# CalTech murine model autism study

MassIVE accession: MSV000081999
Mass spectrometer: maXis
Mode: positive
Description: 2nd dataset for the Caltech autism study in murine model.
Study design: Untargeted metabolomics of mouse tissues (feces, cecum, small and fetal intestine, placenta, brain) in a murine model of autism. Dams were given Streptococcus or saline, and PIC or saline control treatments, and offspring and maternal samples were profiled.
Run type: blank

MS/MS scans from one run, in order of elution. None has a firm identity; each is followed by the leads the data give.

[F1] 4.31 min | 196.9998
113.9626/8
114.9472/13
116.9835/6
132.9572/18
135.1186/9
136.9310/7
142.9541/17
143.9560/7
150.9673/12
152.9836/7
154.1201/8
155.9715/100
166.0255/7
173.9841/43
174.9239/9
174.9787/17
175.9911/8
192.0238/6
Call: Tentative composition C7H5N2O3S+. A better scan would help confirm this. Some main peaks are unassigned, so the spectrum may be mixed.

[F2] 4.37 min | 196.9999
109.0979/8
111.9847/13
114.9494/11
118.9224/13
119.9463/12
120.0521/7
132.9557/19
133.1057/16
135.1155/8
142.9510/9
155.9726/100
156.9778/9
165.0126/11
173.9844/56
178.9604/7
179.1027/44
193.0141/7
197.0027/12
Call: Reads as inorganic or metal-containing ion.

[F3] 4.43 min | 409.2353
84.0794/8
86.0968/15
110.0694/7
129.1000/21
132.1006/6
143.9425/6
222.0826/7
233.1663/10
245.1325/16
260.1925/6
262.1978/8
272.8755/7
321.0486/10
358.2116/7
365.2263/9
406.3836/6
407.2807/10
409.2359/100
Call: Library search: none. No formula scored well.

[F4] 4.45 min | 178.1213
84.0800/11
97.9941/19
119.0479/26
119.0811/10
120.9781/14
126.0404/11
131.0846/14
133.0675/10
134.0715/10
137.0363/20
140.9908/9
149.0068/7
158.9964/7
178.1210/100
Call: Tentative composition C11H16NO+. A better scan would help confirm this.

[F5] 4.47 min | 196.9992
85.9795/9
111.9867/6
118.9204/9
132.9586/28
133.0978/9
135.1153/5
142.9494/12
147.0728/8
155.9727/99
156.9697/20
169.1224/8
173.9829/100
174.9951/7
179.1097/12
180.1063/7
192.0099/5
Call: Reads as inorganic or metal-containing ion.

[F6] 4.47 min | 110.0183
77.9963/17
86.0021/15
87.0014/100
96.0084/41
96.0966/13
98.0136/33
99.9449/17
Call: Reads as magnesium adduct ion (MgC2H7O2Na+). A better scan would help confirm this.

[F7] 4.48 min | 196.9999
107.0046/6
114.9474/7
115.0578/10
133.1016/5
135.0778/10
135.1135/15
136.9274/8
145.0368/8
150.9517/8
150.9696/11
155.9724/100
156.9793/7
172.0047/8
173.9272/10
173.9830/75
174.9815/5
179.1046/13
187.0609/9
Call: Reads as inorganic or metal-containing ion.

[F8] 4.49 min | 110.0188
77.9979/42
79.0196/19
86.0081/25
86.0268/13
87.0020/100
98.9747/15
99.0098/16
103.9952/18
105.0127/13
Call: Reads as magnesium adduct ion (MgC2H7O2Na+). A better scan would help confirm this.

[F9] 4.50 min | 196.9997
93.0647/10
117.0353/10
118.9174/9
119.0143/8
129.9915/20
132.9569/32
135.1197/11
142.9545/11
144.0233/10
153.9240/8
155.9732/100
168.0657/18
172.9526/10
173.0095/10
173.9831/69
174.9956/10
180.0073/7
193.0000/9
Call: Tentative composition C7H5N2O3S+. A better scan would help confirm this. Some main peaks are unassigned, so the spectrum may be mixed.

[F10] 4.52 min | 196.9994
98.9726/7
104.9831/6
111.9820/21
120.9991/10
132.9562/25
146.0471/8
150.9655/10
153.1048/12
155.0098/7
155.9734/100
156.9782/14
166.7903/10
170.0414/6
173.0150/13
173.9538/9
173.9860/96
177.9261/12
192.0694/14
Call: Reads as inorganic or metal-containing ion.

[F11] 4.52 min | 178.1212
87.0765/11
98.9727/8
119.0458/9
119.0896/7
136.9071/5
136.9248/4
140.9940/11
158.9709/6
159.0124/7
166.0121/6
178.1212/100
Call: Tentative composition C11H16NO+. A better scan would help confirm this.

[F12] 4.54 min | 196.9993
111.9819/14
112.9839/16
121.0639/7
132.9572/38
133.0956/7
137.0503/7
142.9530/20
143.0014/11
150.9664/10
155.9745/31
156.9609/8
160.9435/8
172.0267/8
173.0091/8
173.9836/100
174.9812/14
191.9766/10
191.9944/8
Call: Reads as inorganic or metal-containing ion.

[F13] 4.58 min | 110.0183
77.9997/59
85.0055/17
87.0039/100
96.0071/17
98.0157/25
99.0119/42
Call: Reads as magnesium adduct ion (MgC2H7O2Na+).

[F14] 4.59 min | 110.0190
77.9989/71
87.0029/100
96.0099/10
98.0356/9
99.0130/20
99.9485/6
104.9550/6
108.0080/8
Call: Reads as magnesium adduct ion (MgC2H7O2Na+). A better scan would help confirm this.

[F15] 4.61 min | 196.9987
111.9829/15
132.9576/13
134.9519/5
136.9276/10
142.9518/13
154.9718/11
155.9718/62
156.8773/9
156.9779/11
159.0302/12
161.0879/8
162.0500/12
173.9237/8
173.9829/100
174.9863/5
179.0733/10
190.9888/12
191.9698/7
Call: Reads as inorganic or metal-containing ion.
